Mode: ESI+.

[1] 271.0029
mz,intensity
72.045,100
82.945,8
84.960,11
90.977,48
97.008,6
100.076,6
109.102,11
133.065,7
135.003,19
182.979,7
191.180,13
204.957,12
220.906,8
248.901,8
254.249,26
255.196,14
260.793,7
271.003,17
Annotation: Ion formula probably C10H11N2OS3+. It comes off at 273 s.

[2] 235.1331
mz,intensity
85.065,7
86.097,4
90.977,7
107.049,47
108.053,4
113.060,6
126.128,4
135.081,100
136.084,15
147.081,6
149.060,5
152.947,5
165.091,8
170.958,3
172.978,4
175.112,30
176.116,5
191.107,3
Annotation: Likely formula C14H18O3 ([M+H]+, ion C14H19O3+). Confidence 0.82. It comes off at 268 s.
Peak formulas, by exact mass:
- 175.112 C12H15O+ (C2H4O2 lost)
- 165.091 C10H13O2+ (C4H6O lost)
- 149.060 C9H9O2+ (C5H10O lost)
- 147.081 C10H11O+ (C4H8O2 lost)
- 135.081 C9H11O+
- 113.060 C6H9O2+
- 107.049 C7H7O+
- 85.065 C5H9O+

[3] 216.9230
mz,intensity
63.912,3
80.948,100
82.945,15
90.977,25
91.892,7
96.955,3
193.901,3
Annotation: Likely salt cluster ion: C2O2ClF3Na3+. Confidence 0.97. It comes off at 239 s.

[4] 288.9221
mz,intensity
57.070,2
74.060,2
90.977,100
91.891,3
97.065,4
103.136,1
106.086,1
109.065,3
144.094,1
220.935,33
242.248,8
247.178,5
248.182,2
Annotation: Likely inorganic or metal-containing ion. Confidence 0.80. It comes off at 257 s.

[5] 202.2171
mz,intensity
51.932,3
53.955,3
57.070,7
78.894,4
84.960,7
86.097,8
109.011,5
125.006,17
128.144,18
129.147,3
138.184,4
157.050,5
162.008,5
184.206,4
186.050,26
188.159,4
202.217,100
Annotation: The ion is C12H28NO+. A better scan would help confirm this. It comes off at 226 s.

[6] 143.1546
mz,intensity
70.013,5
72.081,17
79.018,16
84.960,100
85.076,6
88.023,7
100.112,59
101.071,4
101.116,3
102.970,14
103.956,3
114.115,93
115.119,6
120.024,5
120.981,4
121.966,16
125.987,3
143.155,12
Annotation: Likely formula C8H18N2 ([M+H]+, ion C8H19N2+). Confidence 0.75. It comes off at 226 s.
Peak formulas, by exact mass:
- 143.155 C8H19N2+ (precursor)
- 100.112 C6H14N+ (C2H5N lost)
- 85.076 C4H9N2+ (C4H10 lost)
- 72.081 C4H10N+ (C4H9N lost)

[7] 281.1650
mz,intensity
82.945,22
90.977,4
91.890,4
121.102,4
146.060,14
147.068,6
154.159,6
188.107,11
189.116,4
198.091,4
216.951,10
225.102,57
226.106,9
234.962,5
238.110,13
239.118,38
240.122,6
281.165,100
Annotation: Ion formula probably C18H21N2O+. Confidence 0.73. It comes off at 268 s.
Peak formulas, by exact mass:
- 281.165 C18H21N2O+ (precursor)
- 239.118 C15H15N2O+ (C3H6 lost)
- 238.110 C15H14N2O+•
- 225.102 C14H13N2O+ (C4H8 lost)
- 198.091 C13H12NO+ (C5H9N lost)
- 188.107 C12H14NO+ (C6H7N lost)
- 147.068 C9H9NO+•
- 146.060 C9H8NO+
- 121.102 C9H13+

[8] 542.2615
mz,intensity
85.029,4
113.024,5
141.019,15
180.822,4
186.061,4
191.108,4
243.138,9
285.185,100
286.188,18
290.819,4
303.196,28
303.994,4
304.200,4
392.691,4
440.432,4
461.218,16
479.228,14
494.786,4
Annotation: Ion formula probably C26H40NO11+. Confidence 0.60. It comes off at 216 s.
Peak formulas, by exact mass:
- 479.228 C25H35O9+ (CH5NO2 lost)
- 461.218 C25H33O8+ (CH7NO3 lost)
- 303.994 C9H6NO11+
- 303.196 C19H27O3+
- 285.185 C19H25O2+
- 243.138 C16H19O2+
- 191.108 C12H15O2+
- 141.019 C6H5O4+
- 113.024 C5H5O3+
- 85.029 C4H5O2+

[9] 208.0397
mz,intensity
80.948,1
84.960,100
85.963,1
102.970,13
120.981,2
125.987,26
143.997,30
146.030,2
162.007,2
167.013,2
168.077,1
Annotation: Likely calcium adduct ion: CaC7H10N3O2+. Confidence 0.80. It comes off at 264 s.

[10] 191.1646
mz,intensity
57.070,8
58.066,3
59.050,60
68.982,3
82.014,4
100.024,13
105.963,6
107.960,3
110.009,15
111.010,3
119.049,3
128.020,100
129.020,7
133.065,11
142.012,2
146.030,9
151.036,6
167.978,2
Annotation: Likely formula C10H22O3 ([M+H]+, ion C10H23O3+). Some main peaks are unassigned, so the spectrum may be mixed. It comes off at 220 s.

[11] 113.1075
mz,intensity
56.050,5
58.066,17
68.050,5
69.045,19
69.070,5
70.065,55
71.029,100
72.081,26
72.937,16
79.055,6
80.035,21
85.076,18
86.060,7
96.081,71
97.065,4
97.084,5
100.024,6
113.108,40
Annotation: Likely formula C6H12N2 ([M+H]+, ion C6H13N2+). Confidence 0.90. It comes off at 247 s.
Peak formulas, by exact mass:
- 113.108 C6H13N2+ (precursor)
- 96.081 C6H10N+ (NH3 lost)
- 85.076 C4H9N2+ (C2H4 lost)
- 72.081 C4H10N+ (C2H3N lost)
- 70.065 C4H8N+ (C2H5N lost)
- 69.070 C5H9+ (CH4N2 lost)
- 69.045 C3H5N2+ (C3H8 lost)
- 68.050 C4H6N+ (C2H7N lost)
- 58.066 C3H8N+ (C3H5N lost)
- 56.050 C3H6N+ (C3H7N lost)

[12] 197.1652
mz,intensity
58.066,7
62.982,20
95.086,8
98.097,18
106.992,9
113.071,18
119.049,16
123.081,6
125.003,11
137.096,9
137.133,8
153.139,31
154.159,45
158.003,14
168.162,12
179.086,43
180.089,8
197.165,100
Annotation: Ion formula probably C11H21N2O+. Confidence 0.70. It comes off at 226 s.
Structure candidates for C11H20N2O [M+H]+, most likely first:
- CC(C)=CCCC(C)=CCNC(N)=O (in silico) 0.15
- other 0.85
Peak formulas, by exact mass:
- 197.165 C11H21N2O+ (precursor)
- 154.159 C10H20N+ (HNCO lost)
- 153.139 C9H17N2+ (C2H4O lost)
- 137.133 C10H17+ (CH4N2O lost)
- 137.096 C9H13O+ (C2H8N2 lost)
- 123.081 C8H11O+ (C3H10N2 lost)
- 113.071 C5H9N2O+ (C6H12 lost)
- 98.097 C6H12N+ (C5H9NO lost)
- 95.086 C7H11+
- 58.066 C3H8N+

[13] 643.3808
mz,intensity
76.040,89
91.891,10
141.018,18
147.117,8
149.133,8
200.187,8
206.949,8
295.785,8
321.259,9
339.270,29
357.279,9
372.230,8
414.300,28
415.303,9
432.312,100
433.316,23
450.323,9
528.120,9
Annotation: [M+NH4]+ of C32H51NO11; a weak lead is Glycochenodeoxycholic acid 3-glucuronide, CC(CCC(=O)NCC(=O)O)C1CCC2C3C(O)CC4CC(OC5OC(C(=O)O)C(O)C(O)C5O)CCC4(C)C3CCC12C or something close to it. Class: Steroids and steroid derivatives. Confidence 0.52. It comes off at 237 s.
Structure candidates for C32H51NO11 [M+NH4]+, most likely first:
- Glycochenodeoxycholic acid 3-glucuronide, CC(CCC(=O)NCC(=O)O)C1CCC2C3C(O)CC4CC(OC5OC(C(=O)O)C(O)C(O)C5O)CCC4(C)C3CCC12C 0.33
- other 0.67
Peak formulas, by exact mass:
- 450.323 C26H44NO5+
- 432.312 C26H42NO4+
- 414.300 C26H40NO3+
- 357.279 C24H37O2+
- 339.270 C24H35O+
- 321.259 C24H33+
- 149.133 C11H17+
- 147.117 C11H15+
- 141.018 C6H5O4+
- 76.040 C2H6NO2+

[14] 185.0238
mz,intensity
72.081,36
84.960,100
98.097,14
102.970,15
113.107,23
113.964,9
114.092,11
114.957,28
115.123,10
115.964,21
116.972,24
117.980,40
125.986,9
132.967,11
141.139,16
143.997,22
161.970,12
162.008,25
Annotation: No formula scored well. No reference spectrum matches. It comes off at 274 s.

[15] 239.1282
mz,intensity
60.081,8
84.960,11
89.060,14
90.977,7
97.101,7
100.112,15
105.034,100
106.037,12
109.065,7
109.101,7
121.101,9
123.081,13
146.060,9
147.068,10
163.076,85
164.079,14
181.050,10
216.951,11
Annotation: Likely formula C13H18O4 ([M+H]+, ion C13H19O4+). Confidence 0.89. It comes off at 231 s.
Structure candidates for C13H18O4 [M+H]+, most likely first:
- 2-[2-(2-methoxyethoxy)ethoxy]-1-phenylethanone, COCCOCCOCC(=O)c1ccccc1 0.14
- 1-(2-hydroxypropoxy)propan-2-yl benzoate, CC(O)COCC(C)OC(=O)c1ccccc1 0.09
- other 0.77
Peak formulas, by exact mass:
- 181.050 C9H9O4+ (C4H10 lost)
- 163.076 C10H11O2+ (C3H8O2 lost)
- 123.081 C8H11O+
- 121.101 C9H13+
- 109.101 C8H13+
- 109.065 C7H9O+
- 105.034 C7H5O+
- 97.101 C7H13+
- 89.060 C4H9O2+

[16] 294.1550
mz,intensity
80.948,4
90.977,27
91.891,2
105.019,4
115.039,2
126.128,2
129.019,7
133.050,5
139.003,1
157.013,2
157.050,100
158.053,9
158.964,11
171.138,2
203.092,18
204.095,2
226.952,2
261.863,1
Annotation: Likely Triethyl citrate, CCOC(=O)CC(O)(CC(=O)OCC)C(=O)OCC (C12H20O7, [M+NH4]+). Class: Carboxylic acids and derivatives. Confidence 0.89. It comes off at 219 s.
Structure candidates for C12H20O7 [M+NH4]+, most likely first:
- Triethyl citrate, CCOC(=O)CC(O)(CC(=O)OCC)C(=O)OCC 0.89
- other 0.11
Peak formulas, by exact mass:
- 203.092 C9H15O5+ (C3H9NO2 lost)
- 157.050 C7H9O4+
- 133.050 C5H9O4+
- 129.019 C5H5O4+
- 105.019 C3H5O4+

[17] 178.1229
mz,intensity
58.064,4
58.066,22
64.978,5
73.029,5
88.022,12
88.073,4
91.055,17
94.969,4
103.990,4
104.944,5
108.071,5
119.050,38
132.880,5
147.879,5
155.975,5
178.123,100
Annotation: The ion is C11H16NO+. A better scan would help confirm this. Confidence 0.98. It comes off at 256 s.
Structure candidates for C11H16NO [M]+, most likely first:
- trimethyl(phenacyl)azanium, C[N+](C)(C)CC(=O)c1ccccc1 0.36
- (2-formylphenyl)methyl-trimethylazanium, C[N+](C)(C)Cc1ccccc1C=O 0.13
- (3-formylphenyl)methyl-trimethylazanium, C[N+](C)(C)Cc1cccc(C=O)c1 0.09
- (4-formylphenyl)methyl-trimethylazanium, C[N+](C)(C)Cc1ccc(C=O)cc1 0.03
- other 0.39
Peak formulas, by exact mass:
- 178.123 C11H16NO+ (precursor)
- 119.050 C8H7O+ (C3H9N lost)
- 91.055 C7H7+ (C4H9NO lost)
- 58.066 C3H8N+
- 58.064 C3H8N+

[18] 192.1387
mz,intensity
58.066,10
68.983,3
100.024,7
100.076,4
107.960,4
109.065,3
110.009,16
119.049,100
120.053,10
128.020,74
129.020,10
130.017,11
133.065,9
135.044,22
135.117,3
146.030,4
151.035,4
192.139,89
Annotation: The ion is C12H18NO+. It comes off at 250 s.

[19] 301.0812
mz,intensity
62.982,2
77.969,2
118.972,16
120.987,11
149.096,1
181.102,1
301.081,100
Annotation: [M+H-H2O]+ of C16H15FN2O2S; best candidate, uncertain: Atreleuton, CC(C#Cc1ccc(Cc2ccc(F)cc2)s1)N(O)C(N)=O. Confidence 0.61. It comes off at 276 s.
Peak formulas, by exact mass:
- 301.081 C16H14FN2OS+ (precursor)
- 181.102 C14H13+
- 120.987 C2H2FN2OS+
- 118.972 C2FN2OS+

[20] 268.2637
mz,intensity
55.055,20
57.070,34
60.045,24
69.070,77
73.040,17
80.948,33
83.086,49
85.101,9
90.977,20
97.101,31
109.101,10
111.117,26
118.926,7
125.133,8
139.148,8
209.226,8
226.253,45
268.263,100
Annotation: Likely formula C17H33NO ([M+H]+, ion C17H34NO+). Confidence 0.75. It comes off at 272 s.
Structure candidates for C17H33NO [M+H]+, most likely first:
- N-[(E)-pentadec-2-enyl]acetamide, CCCCCCCCCCCCC=CCNC(C)=O 0.26
- other 0.74
Peak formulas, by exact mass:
- 268.263 C17H34NO+ (precursor)
- 226.253 C15H32N+ (C2H2O lost)
- 209.226 C15H29+ (C2H5NO lost)
- 139.148 C10H19+
- 125.133 C9H17+
- 111.117 C8H15+
- 109.101 C8H13+
- 97.101 C7H13+
- 85.101 C6H13+
- 83.086 C6H11+
- 69.070 C5H9+
- 60.045 C2H6NO+
- 57.070 C4H9+
- 55.055 C4H7+

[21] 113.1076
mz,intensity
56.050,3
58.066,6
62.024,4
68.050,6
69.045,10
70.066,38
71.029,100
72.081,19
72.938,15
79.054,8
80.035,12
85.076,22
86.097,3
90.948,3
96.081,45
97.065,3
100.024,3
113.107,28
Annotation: Likely formula C6H12N2 ([M+H]+, ion C6H13N2+). It comes off at 221 s.

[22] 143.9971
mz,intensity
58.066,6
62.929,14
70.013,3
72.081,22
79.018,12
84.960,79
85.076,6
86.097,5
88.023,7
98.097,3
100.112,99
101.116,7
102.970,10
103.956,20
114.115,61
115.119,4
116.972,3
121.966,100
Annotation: By mass alone: 79.018 C5H3O+. No formula scored well. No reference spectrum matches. It comes off at 273 s.

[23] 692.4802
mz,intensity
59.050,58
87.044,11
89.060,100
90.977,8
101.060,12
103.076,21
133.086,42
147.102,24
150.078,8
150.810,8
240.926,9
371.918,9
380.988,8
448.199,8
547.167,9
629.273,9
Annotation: Likely formula C32H66O14 ([M+NH4]+, ion C32H70NO14+). Class: Organooxygen compounds. Confidence 0.71. It comes off at 217 s.
Peak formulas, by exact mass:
- 147.102 C7H15O3+
- 133.086 C6H13O3+
- 103.076 C5H11O2+
- 101.060 C5H9O2+
- 89.060 C4H9O2+
- 87.044 C4H7O2+
- 59.050 C3H7O+

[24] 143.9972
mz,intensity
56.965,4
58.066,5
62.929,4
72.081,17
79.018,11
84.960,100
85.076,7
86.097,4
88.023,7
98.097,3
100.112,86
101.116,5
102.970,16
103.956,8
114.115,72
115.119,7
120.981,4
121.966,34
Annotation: By mass alone: 79.018 C5H3O+. No formula scored well. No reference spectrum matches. It comes off at 237 s.

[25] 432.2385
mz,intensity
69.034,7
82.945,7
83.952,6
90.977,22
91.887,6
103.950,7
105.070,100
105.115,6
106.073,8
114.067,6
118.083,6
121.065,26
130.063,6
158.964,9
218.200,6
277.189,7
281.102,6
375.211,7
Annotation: Likely formula C24H30O6 ([M+NH4]+, ion C24H34NO6+). Confidence 0.72. It comes off at 267 s.
Structure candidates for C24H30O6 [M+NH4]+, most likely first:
- Cc1ccc(C2OC3COC(c4ccc(C(C)C)cc4)OC3C(C(O)CO)O2)cc1 (in silico) 0.09
- Cc1ccc(C2OCC3OC(c4ccc(C(C)C)cc4)OC(C(O)CO)C3O2)cc1 (in silico) 0.03
- other 0.88
Peak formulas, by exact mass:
- 281.102 C14H17O6+
- 121.065 C8H9O+
- 105.070 C8H9+
- 69.034 C4H5O+

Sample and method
Sample origin: Homo sapiens
Acquired on: Q Exactive
Sample: material: serum
Title: U19 T1000 Serum Untargeted Metabolomics
Keywords: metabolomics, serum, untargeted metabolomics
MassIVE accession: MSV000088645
